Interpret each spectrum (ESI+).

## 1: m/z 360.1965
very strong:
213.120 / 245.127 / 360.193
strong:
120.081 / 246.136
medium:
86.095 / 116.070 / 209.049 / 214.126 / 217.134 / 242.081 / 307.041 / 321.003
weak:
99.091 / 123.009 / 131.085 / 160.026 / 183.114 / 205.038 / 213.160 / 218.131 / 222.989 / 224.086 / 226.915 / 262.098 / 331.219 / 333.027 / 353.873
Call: Low-mass fragments fit 131.085 C10H11+, 120.081 C8H10N+, 116.070 C5H10NO2+, 99.091 C5H11N2+. Possible markers: 120.081 (phenylalanine immonium). Observed at 2.9 min.

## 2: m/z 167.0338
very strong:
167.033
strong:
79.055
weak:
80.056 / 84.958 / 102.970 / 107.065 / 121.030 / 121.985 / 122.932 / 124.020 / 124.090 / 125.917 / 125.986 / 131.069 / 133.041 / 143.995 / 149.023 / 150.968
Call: Likely formula C8H6O4 ([M+H]+, ion C8H7O4+). Confidence 0.82. Observed at 2.5 min.
Chance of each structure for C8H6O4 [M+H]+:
  0.33 Terephthalic acid, O=C(O)c1ccc(C(=O)O)cc1
  0.67 not listed
Annotated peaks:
  79.055: C6H7+ loss of C2O4
  149.023: C8H5O3+ loss of H2O
  167.033: C8H7O4+ precursor

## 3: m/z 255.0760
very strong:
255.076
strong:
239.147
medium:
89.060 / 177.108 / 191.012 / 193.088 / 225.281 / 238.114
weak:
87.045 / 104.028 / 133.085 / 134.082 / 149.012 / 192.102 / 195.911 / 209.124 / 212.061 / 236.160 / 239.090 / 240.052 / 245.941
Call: Low-mass fragments fit 89.060 C4H9O2+, 87.045 C4H7O2+. Possible markers: 89.060 (polyethylene glycol unit). Observed at 2.2 min.

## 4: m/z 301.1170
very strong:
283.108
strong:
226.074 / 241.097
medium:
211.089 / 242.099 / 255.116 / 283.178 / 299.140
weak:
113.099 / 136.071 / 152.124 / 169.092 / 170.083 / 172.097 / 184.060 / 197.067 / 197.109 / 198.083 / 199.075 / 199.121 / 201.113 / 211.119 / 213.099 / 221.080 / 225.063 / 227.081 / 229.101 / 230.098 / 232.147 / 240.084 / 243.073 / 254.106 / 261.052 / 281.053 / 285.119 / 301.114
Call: Likely formula C16H16N2O4 ([M+H]+, ion C16H17N2O4+). Confidence 0.78. Observed at 3.5 min.
Annotated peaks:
  184.060: C8H10NO4+
  199.075: C13H11O2+
  199.121: C13H15N2+
  221.080: C12H13O4+ loss of C4H4N2
  226.074: C13H10N2O2+•
  227.081: C13H11N2O2+ loss of C3H6O2
  241.097: C14H13N2O2+ loss of C2H4O2
  283.108: C16H15N2O3+ loss of H2O
  301.114: C16H17N2O4+ precursor

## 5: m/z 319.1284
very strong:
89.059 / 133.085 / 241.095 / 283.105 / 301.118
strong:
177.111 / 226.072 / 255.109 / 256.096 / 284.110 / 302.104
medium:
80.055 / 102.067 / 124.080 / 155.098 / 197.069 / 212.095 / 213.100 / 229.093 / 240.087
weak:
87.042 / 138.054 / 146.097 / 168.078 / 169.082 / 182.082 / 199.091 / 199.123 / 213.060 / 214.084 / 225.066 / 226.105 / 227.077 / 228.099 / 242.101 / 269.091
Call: Ion formula probably C16H19N2O5+. Observed at 3.2 min.

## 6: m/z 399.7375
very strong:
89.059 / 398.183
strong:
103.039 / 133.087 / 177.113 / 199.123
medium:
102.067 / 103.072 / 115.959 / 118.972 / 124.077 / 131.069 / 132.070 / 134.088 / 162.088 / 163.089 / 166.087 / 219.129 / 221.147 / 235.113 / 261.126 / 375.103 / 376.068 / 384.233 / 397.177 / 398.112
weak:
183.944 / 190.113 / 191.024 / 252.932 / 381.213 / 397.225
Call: Low-mass fragments fit 103.039 C4H7O3+, 89.059 C4H9O2+. Possible markers: 89.059 (polyethylene glycol unit). Observed at 3.4 min.

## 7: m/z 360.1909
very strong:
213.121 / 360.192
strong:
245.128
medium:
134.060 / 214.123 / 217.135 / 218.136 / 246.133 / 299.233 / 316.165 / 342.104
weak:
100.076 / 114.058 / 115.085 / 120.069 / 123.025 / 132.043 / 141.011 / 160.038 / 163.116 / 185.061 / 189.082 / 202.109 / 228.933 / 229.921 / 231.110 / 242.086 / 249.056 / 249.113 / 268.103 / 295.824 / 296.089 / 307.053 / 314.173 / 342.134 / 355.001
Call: Ion formula probably C19H26N3O4+. Observed at 2.9 min.

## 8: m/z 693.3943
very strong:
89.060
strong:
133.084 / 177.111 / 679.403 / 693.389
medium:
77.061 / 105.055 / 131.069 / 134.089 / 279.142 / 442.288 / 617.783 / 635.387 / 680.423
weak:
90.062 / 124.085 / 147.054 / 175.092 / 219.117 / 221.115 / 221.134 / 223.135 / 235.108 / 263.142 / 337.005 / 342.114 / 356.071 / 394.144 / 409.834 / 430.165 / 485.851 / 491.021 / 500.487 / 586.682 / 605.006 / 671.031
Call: Low-mass fragments fit 105.055 C4H9O3+, 89.060 C4H9O2+. Possible markers: 89.060 (polyethylene glycol unit). Observed at 3.3 min.

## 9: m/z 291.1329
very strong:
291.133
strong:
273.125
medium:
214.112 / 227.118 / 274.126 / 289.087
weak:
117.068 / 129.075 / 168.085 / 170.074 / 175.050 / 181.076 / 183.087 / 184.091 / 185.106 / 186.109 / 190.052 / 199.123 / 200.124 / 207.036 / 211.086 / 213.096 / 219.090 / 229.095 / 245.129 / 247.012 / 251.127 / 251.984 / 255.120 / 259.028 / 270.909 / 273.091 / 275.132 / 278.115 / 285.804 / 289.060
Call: Ion formula probably C15H19N2O4+. Observed at 2.3 min.

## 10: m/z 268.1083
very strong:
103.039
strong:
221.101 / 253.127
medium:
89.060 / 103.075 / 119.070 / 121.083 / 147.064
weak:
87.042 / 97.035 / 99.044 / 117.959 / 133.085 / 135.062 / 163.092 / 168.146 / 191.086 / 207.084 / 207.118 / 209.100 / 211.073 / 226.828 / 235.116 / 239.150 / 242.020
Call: Low-mass fragments fit 89.060 C4H9O2+. Observed at 2.3 min.

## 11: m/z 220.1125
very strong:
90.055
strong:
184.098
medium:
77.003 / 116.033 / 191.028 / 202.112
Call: Low-mass fragments fit 90.055 C3H8NO2+. Observed at 1.8 min.

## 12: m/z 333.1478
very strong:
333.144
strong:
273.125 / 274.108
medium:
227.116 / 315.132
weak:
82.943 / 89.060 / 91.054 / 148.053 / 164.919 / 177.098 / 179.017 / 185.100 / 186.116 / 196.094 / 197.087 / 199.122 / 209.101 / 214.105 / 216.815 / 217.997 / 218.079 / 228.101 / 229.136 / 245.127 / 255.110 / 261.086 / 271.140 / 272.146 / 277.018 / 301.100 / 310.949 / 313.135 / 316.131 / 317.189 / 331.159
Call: Low-mass fragments fit 91.054 C7H7+, 89.060 C4H9O2+. Possible markers: 91.054 (benzyl or tropylium), 89.060 (polyethylene glycol unit). Observed at 2.6 min.

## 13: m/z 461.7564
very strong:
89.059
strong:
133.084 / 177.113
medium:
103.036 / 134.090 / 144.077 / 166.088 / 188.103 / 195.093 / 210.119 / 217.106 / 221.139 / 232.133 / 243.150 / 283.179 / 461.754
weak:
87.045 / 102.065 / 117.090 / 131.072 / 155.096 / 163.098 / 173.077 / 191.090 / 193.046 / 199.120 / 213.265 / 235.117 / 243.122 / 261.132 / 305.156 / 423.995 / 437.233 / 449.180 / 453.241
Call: Low-mass fragments fit 102.065 C3H8N3O+, 89.059 C4H9O2+. Possible markers: 89.059 (polyethylene glycol unit). Observed at 3.5 min.

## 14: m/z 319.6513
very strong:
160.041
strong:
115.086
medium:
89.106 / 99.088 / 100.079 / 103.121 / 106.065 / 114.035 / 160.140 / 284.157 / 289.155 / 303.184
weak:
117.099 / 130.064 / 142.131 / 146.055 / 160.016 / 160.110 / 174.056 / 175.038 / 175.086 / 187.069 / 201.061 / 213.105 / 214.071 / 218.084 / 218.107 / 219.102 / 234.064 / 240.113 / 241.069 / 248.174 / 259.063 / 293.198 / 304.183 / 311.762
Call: Low-mass fragments fit 115.086 C5H11N2O+, 106.065 C7H8N+, 89.106 C4H13N2+. Observed at 2.8 min.

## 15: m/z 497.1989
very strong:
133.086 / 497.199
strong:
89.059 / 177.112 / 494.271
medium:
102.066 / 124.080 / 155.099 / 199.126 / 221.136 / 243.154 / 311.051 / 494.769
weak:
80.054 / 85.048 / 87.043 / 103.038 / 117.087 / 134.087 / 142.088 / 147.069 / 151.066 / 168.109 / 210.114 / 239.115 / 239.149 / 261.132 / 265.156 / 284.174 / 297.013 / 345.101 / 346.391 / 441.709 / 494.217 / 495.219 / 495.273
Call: Low-mass fragments fit 133.086 C6H13O3+, 103.038 C4H7O3+, 89.059 C4H9O2+. Possible markers: 133.086 (polyethylene glycol unit), 89.059 (polyethylene glycol unit). Observed at 3.6 min.

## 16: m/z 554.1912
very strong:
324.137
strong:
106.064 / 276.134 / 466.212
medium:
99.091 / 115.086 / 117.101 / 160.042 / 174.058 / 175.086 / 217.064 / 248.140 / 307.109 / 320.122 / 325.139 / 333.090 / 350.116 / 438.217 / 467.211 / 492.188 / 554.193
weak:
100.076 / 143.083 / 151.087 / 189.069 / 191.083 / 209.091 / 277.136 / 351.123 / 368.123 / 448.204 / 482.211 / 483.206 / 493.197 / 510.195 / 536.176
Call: Likely formula C23H31N5O9S ([M+H]+, ion C23H32N5O9S+). Likely class: Carboxylic acids and derivatives. Confidence 0.81. Observed at 2.8 min.
Chance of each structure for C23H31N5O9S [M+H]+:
  0.28 CCN(CCNC(=O)NC(C(=O)NC(C(=O)O)C1NC(C(=O)O)C(C)(C)S1)c1ccccc1)C(=O)C(=O)O
  0.72 not listed
Annotated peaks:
  99.091: C5H11N2+
  100.076: C5H10NO+
  106.064: C7H8N+
  115.086: C5H11N2O+
  151.087: C8H11N2O+
  160.042: C6H10NO2S+
  174.058: C7H12NO2S+
  175.086: C10H11N2O+
  209.091: C10H13N2O3+
  276.134: C14H18N3O3+
  324.137: C15H22N3O3S+
  333.090: C16H17N2O4S+
  350.116: C16H20N3O4S+
  438.217: C20H32N5O4S+
  466.212: C21H32N5O5S+ loss of C2O4
  467.211: C21H31N4O8+ loss of C2HNOS
  482.211: C22H32N3O9+ loss of CN2S
  483.206: C21H31N4O9+ loss of C2HNS
  492.188: C22H30N5O6S+ loss of CH2O3
  554.193: C23H32N5O9S+ precursor

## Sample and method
Sample origin: Homo sapiens
MS platform: maXis impact HD
Preparation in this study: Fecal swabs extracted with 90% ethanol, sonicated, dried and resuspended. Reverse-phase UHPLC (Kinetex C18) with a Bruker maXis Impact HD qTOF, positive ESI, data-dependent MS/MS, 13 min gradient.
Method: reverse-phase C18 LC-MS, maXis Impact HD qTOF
Extract: 90% ethanol-water
Material: stool (fecal swab)
Study: American Gut Phase 1 - Metabolomics
Repository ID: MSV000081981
